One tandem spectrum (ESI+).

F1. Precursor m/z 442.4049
strong (>30%): 442.405 [C30H52NO+ precursor]
medium (5-30%): 81.070 [C6H9+] 95.085 [C7H11+] 135.118 93.070 [C7H9+] 107.085 [C8H11+]
ID: Composition C30H52NO+; not identified further. A better scan would help confirm this. Retention 21.9 min.

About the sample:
Source: Orbicella faveolata
MS platform: impact II
Study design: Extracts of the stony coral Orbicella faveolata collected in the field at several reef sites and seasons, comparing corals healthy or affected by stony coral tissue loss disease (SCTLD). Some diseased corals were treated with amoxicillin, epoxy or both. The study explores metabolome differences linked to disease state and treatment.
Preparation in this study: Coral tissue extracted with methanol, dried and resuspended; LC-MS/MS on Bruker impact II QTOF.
This injection: material: coral tissue extract; setting: Looe; time: Winter; health: healthy (SCTLD absent)
Project: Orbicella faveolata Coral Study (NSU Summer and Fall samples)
